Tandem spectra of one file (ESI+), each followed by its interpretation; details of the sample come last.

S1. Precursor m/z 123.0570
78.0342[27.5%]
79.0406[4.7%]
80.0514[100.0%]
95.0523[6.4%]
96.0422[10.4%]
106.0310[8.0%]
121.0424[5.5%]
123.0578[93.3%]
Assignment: Losses from the precursor: HNCO to 80.0514. By mass alone: 78.0342 C5H4N+. It comes off at 85 s.

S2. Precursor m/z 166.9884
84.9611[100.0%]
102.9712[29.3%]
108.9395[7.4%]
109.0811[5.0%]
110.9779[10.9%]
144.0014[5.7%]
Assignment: Reads as inorganic or metal-containing ion. It comes off at 89 s.

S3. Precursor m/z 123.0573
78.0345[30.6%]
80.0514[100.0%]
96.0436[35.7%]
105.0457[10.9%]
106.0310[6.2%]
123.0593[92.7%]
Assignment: Losses from the precursor: H2O to 105.0457, HNCO to 80.0514. By mass alone: 78.0345 C5H4N+. It comes off at 91 s.

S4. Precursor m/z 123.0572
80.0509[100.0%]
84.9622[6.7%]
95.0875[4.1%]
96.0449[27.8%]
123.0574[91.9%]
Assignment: Losses from the precursor: HNCO to 80.0509. By mass alone: 96.0449 C5H6NO+. It comes off at 93 s.

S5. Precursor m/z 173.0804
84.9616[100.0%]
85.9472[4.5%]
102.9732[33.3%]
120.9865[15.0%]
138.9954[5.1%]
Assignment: Reads as inorganic or metal-containing ion. It comes off at 94 s.

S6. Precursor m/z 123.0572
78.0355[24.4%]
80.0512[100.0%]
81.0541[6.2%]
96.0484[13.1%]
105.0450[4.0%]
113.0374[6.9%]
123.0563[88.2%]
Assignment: Losses from the precursor: HNCO to 80.0512, CH3NO to 78.0355. It comes off at 94 s.

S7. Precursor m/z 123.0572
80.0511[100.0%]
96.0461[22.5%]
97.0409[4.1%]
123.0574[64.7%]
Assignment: Losses from the precursor: HCN to 96.0461, HNCO to 80.0511. It comes off at 95 s.

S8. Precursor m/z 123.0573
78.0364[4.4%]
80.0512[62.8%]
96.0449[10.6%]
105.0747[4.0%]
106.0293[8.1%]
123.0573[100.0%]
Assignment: Losses from the precursor: HNCO to 80.0512. By mass alone: 96.0449 C5H6NO+. It comes off at 96 s.

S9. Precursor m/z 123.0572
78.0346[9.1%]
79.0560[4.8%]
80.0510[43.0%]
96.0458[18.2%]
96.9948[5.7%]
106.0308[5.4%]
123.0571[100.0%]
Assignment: Losses from the precursor: NH3 to 106.0308, HCN to 96.0458, HNCO to 80.0510, CH3NO to 78.0346. By mass alone: 78.0346 C5H4N+. It comes off at 97 s.

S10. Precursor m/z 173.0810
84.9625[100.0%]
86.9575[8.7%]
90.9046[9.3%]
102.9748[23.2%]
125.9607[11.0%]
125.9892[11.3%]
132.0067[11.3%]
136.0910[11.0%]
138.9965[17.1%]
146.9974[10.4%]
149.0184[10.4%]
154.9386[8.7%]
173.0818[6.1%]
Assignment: Best ion formula, uncertain: C8H13O4+. A better scan would help confirm this. Much of the strong signal is not assigned to this ion. It comes off at 97 s.

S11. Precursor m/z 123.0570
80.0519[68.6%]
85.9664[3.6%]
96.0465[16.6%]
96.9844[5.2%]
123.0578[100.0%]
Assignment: Losses from the precursor: HCN to 96.0465, HNCO to 80.0519. It comes off at 99 s.

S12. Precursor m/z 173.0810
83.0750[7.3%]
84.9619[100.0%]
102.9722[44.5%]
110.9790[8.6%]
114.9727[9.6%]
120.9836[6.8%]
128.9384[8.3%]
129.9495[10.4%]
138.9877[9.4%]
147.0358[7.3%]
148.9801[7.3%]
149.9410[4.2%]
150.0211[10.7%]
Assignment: Reads as inorganic or metal-containing ion. It comes off at 100 s.

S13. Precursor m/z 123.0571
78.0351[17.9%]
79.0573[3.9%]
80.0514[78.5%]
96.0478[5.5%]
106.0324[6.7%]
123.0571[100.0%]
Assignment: Losses from the precursor: HNCO to 80.0514, CH3NO to 78.0351. It comes off at 100 s.

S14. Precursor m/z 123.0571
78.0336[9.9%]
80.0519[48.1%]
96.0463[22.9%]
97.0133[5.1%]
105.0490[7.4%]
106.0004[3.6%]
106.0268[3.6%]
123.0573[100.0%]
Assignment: Losses from the precursor: HCN to 96.0463, HNCO to 80.0519. It comes off at 100 s.

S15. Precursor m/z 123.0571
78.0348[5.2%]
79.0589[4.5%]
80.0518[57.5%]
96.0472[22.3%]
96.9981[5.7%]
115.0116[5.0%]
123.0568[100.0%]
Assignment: Losses from the precursor: HCN to 96.0472, HNCO to 80.0518. By mass alone: 78.0348 C5H4N+. It comes off at 103 s.

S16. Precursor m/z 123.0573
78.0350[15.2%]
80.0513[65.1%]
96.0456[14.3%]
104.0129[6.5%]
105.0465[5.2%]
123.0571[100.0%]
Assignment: Losses from the precursor: HCN to 96.0456, HNCO to 80.0513, CH3NO to 78.0350. By mass alone: 96.0456 C5H6NO+. It comes off at 103 s.

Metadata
Instrument: maXis
Study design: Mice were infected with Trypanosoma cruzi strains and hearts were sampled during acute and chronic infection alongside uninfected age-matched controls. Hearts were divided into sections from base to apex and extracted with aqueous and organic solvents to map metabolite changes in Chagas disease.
Run type: blank
Study: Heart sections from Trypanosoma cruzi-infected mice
